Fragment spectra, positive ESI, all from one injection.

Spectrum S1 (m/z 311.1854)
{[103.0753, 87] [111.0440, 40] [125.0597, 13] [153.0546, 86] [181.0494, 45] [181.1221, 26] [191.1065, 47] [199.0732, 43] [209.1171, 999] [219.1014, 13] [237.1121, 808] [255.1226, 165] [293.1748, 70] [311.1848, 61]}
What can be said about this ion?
Tentative composition C17H27O5+. Observed at 562 s.
Fragment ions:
- 311.1848 precursor
- 293.1748 C17H25O4+ (H2O lost)
- 255.1226 C13H19O5+ (C4H8 lost)
- 237.1121 C13H17O4+ (C4H10O lost)
- 209.1171 C12H17O3+
- 191.1065 C12H15O2+
- 181.0494 C9H9O4+
- 153.0546 C8H9O3+
- 111.0440 C6H7O2+
- 103.0753 C5H11O2+

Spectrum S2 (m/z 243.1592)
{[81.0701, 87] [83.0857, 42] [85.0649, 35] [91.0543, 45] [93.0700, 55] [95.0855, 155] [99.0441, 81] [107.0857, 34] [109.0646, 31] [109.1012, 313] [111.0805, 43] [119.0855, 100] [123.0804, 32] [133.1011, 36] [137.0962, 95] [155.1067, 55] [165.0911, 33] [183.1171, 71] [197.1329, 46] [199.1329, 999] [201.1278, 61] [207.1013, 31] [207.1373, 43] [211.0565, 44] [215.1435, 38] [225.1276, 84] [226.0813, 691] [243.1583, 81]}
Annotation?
Tentative composition C13H23O4+. Observed at 562 s.
Fragment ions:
- 243.1583 precursor
- 207.1373 C13H19O2+ (2 H2O lost)
- 199.1329 C11H19O3+ (C2H4O lost)
- 155.1067 C9H15O2+ (C4H8O2 lost)
- 137.0962 C9H13O+
- 119.0855 C9H11+
- 111.0805 C7H11O+
- 109.1012 C8H13+
- 99.0441 C5H7O2+
- 95.0855 C7H11+
- 93.0700 C7H9+
- 91.0543 C7H7+
- 83.0857 C6H11+
- 81.0701 C6H9+

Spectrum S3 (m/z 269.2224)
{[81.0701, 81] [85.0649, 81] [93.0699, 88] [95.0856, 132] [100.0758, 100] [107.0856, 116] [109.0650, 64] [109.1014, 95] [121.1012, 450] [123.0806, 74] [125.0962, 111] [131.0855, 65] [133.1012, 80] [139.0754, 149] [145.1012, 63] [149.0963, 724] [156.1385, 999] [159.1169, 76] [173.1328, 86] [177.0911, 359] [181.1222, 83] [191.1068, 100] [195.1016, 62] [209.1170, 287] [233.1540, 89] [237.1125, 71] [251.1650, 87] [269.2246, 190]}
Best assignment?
Tentative composition C15H29N2O2+. Another ion of the same compound would help confirm this. Observed at 563 s.
Fragment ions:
- 269.2246 precursor
- 181.1222 C11H17O2+ (C4H12N2 lost)
- 173.1328 C13H17+ (C2H12N2O2 lost)
- 159.1169 C12H15+
- 156.1385 C9H18NO+
- 145.1012 C11H13+
- 139.0754 C8H11O2+
- 131.0855 C10H11+
- 125.0962 C8H13O+
- 109.1014 C8H13+
- 109.0650 C7H9O+
- 107.0856 C8H11+
- 100.0758 C5H10NO+
- 95.0856 C7H11+
- 93.0699 C7H9+
- 85.0649 C5H9O+
- 81.0701 C6H9+

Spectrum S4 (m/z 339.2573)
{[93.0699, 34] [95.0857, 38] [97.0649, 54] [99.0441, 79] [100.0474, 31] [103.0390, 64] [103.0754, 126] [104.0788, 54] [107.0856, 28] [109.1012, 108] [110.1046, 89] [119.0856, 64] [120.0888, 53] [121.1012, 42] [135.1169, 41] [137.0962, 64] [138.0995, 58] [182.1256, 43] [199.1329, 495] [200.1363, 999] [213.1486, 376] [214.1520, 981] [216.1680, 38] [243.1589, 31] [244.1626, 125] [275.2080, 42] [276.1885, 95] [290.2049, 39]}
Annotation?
Tentative composition C16H36NO6+. The selected precursor is its M+1 isotope peak. Observed at 564 s.

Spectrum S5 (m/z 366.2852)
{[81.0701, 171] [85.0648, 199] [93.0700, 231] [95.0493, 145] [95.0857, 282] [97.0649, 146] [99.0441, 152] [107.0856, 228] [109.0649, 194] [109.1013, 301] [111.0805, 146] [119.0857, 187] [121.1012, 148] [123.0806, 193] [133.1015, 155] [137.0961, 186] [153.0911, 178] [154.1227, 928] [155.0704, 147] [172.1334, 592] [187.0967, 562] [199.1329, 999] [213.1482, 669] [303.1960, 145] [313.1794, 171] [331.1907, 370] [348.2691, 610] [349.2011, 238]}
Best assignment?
Fragments with one fitting formula: 155.0704 C8H11O3+, 154.1227 C9H16NO+, 153.0911 C9H13O2+, 137.0961 C9H13O+, 119.0857 C9H11+, 111.0805 C7H11O+, 109.1013 C8H13+, 109.0649 C7H9O+, 107.0856 C8H11+, 99.0441 C5H7O2+, 97.0649 C6H9O+, 95.0857 C7H11+, 95.0493 C6H7O+, 93.0700 C7H9+, 85.0648 C5H9O+, 81.0701 C6H9+. Ranked ion formulas (unconfirmed): C18H40NO6+ 0.31. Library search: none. Observed at 564 s.

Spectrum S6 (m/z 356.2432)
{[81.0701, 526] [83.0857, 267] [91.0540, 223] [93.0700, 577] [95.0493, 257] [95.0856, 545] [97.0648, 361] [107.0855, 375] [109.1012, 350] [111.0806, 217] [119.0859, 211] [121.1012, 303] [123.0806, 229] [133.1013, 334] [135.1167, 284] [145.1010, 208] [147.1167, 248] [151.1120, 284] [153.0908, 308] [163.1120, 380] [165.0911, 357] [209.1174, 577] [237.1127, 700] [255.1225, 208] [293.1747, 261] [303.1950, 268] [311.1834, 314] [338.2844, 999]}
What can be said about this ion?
C19H34NO5+; most likely C19H30O5 as [M+NH4]+. No structure assigned. Observed at 564 s.
Fragment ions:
- 303.1950 C19H27O3+ (2 H2O + NH3 lost)
- 293.1747 C17H25O4+ (C2H9NO lost)
- 255.1225 C13H19O5+
- 209.1174 C12H17O3+
- 165.0911 C10H13O2+
- 163.1120 C11H15O+
- 153.0908 C9H13O2+
- 151.1120 C10H15O+
- 147.1167 C11H15+
- 145.1010 C11H13+
- 135.1167 C10H15+
- 119.0859 C9H11+
- 111.0806 C7H11O+
- 109.1012 C8H13+
- 107.0855 C8H11+
- 97.0648 C6H9O+
- 95.0856 C7H11+
- 95.0493 C6H7O+
- 93.0700 C7H9+
- 91.0540 C7H7+
- 83.0857 C6H11+
- 81.0701 C6H9+

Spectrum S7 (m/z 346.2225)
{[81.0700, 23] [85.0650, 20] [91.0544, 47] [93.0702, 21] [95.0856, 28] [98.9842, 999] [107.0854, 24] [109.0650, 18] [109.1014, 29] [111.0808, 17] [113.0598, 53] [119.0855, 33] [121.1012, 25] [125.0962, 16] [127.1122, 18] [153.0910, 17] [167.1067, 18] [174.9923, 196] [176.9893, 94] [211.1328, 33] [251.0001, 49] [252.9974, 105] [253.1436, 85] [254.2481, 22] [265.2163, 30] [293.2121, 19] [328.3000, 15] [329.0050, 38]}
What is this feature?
Composition C17H32NO6+; not identified further. A better scan would help confirm this. Some main peaks are unassigned, so the spectrum may be mixed. Observed at 565 s.

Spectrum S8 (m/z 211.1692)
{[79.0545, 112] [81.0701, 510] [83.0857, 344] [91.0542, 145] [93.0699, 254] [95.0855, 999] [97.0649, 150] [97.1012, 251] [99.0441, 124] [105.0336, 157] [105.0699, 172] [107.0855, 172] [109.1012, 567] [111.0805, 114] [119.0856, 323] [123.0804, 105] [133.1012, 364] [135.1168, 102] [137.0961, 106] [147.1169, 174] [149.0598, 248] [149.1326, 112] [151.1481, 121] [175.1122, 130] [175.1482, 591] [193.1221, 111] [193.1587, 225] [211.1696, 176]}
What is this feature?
Probably FA 13:1;O, C13H24O3, as [M+H-H2O]+. Observed at 566 s.
Fragment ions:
- 211.1696 precursor
- 193.1587 C13H21O+ (H2O lost)
- 175.1482 C13H19+ (2 H2O lost)
- 151.1481 C11H19+ (C2H4O2 lost)
- 149.1326 C11H17+ (C2H6O2 lost)
- 147.1169 C11H15+ (C2H8O2 lost)
- 137.0961 C9H13O+ (C4H10O lost)
- 135.1168 C10H15+ (C3H8O2 lost)
- 111.0805 C7H11O+
- 109.1012 C8H13+
- 107.0855 C8H11+
- 105.0699 C8H9+
- 99.0441 C5H7O2+
- 97.1012 C7H13+
- 97.0649 C6H9O+
- 95.0855 C7H11+
- 93.0699 C7H9+
- 91.0542 C7H7+
- 83.0857 C6H11+
- 81.0701 C6H9+
- 79.0545 C6H7+

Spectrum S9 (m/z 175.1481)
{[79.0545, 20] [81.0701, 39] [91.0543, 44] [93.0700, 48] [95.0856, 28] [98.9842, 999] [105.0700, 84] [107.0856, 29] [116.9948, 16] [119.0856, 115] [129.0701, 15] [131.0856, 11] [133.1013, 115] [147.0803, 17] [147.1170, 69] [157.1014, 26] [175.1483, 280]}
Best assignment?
Composition C13H19+; not identified further. Possibly formed in the source. Some main peaks are unassigned, so the spectrum may be mixed. Observed at 567 s.

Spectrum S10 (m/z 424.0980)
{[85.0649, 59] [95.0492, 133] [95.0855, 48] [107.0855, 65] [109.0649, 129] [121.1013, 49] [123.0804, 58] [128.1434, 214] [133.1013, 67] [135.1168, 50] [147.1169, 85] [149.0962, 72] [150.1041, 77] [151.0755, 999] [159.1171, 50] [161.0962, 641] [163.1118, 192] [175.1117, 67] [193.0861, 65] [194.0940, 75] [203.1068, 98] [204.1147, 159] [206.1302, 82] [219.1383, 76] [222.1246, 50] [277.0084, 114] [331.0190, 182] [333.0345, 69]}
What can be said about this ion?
Fragments with one fitting formula: 163.1118 C11H15O+, 159.1171 C12H15+, 151.0755 C9H11O2+, 149.0962 C10H13O+, 147.1169 C11H15+, 128.1434 C8H18N+, 109.0649 C7H9O+, 107.0855 C8H11+, 95.0492 C6H7O+, 85.0649 C5H9O+. No formula scored well. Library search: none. Observed at 571 s.

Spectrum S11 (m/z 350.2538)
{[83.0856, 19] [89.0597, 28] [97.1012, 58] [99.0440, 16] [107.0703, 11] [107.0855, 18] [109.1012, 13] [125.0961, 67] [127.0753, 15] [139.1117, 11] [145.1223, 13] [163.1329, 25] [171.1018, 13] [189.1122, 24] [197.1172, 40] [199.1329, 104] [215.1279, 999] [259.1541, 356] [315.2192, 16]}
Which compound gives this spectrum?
Composition C17H36NO6+; not identified further. Some main peaks are unassigned, so the spectrum may be mixed. Observed at 572 s.

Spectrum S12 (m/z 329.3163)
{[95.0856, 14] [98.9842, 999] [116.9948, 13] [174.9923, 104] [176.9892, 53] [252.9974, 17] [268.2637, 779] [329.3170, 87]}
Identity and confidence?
C19H41N2O2+; most likely C19H40N2O2 as [M+H]+. No structure assigned. Some main peaks are unassigned, so the spectrum may be mixed. Observed at 572 s.

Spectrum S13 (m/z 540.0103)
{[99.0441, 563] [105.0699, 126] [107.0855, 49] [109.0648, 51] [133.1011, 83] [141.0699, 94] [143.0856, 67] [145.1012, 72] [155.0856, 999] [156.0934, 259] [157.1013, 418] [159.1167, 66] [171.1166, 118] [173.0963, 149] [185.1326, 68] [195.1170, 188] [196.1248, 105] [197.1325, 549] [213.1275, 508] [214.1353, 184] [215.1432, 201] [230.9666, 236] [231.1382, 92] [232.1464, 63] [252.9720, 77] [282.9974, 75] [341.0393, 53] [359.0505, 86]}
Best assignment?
Fragments with one fitting formula: 171.1166 C13H15+, 159.1167 C12H15+, 157.1013 C12H13+, 155.0856 C12H11+, 145.1012 C11H13+, 143.0856 C11H11+, 141.0699 C11H9+, 109.0648 C7H9O+, 105.0699 C8H9+, 99.0441 C5H7O2+. No formula scored well. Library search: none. Observed at 573 s.

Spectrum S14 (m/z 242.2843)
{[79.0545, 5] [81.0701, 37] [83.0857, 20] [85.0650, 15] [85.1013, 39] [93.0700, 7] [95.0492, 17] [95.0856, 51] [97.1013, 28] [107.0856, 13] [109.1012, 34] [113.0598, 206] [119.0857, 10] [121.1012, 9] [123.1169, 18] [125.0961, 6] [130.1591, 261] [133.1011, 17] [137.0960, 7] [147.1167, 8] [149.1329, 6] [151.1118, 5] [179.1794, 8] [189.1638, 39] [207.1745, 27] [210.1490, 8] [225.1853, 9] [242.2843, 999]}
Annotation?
Composition C16H36N+; not identified further. Observed at 573 s.

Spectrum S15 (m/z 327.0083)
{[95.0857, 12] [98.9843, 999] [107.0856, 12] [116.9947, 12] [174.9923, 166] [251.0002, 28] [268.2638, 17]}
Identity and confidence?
Tentative composition C9H19Cl3O4P+. Class: Organic phosphoric acids and derivatives. Observed at 573 s.
Ranked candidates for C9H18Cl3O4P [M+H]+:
- 0.30 Tris(1-chloro-2-propyl)phosphate, CC(CCl)OP(=O)(OC(C)CCl)OC(C)CCl
- 0.70 none of these

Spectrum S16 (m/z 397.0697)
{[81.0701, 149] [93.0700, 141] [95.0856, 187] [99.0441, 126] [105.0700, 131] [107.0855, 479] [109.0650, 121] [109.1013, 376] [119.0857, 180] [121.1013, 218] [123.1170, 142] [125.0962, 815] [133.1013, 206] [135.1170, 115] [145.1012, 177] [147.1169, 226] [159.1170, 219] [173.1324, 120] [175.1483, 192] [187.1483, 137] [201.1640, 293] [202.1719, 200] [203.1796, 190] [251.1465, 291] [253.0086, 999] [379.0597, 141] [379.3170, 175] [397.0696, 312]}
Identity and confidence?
Losses from the precursor: H2O to 379.0597. Fragments with one fitting formula: 173.1324 C13H17+, 159.1170 C12H15+, 147.1169 C11H15+, 145.1012 C11H13+, 135.1170 C10H15+, 125.0962 C8H13O+, 123.1170 C9H15+, 119.0857 C9H11+, 109.1013 C8H13+, 109.0650 C7H9O+, 107.0855 C8H11+, 105.0700 C8H9+, 99.0441 C5H7O2+, 95.0856 C7H11+, 93.0700 C7H9+, 81.0701 C6H9+. Ranked ion formulas (unconfirmed): C16H17N2O8S+ 0.18; C16H22BrN4OS+ 0.18. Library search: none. Observed at 574 s.

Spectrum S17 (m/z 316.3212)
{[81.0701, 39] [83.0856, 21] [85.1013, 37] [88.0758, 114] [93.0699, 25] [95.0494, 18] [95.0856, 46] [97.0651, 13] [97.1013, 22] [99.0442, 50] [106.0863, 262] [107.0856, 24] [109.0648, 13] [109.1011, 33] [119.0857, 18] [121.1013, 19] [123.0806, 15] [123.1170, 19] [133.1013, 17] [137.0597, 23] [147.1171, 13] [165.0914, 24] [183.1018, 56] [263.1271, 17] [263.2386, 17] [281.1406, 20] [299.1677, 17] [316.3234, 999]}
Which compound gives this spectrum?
Ranked ion formulas (unconfirmed): C19H42NO2+ 0.64. Assuming C19H42NO2+: peaks explained: 123.1170 C9H15+, 109.1011 C8H13+, 107.0856 C8H11+, 106.0863 C4H12NO2+, 97.1013 C7H13+, 97.0651 C6H9O+, 95.0856 C7H11+, 93.0699 C7H9+, 88.0758 C4H10NO+, 85.1013 C6H13+, 83.0856 C6H11+, 81.0701 C6H9+. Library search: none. Observed at 577 s.

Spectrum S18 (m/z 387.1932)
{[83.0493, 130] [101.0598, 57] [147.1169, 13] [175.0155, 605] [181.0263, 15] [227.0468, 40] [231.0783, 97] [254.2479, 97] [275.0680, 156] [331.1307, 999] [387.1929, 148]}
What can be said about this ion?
C21H27N2O5+; most likely C21H26N2O5 as [M+H]+. No structure assigned. Observed at 579 s.

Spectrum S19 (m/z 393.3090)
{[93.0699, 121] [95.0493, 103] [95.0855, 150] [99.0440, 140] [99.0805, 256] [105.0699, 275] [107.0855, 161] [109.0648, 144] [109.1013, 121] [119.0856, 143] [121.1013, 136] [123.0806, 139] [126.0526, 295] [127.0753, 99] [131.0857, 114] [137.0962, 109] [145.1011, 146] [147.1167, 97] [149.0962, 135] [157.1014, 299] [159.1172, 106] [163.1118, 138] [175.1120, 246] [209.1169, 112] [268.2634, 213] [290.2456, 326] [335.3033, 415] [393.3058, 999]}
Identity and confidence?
Fragments with one fitting formula: 163.1118 C11H15O+, 159.1172 C12H15+, 157.1014 C12H13+, 149.0962 C10H13O+, 147.1167 C11H15+, 145.1011 C11H13+, 137.0962 C9H13O+, 131.0857 C10H11+, 127.0753 C7H11O2+, 119.0856 C9H11+, 109.1013 C8H13+, 109.0648 C7H9O+, 107.0855 C8H11+, 105.0699 C8H9+, 99.0805 C6H11O+, 99.0440 C5H7O2+, 95.0855 C7H11+, 95.0493 C6H7O+, 93.0699 C7H9+. No formula scored well. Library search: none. Observed at 580 s.

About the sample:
Source given for the study: environmental samples
MS platform: Q Exactive
Study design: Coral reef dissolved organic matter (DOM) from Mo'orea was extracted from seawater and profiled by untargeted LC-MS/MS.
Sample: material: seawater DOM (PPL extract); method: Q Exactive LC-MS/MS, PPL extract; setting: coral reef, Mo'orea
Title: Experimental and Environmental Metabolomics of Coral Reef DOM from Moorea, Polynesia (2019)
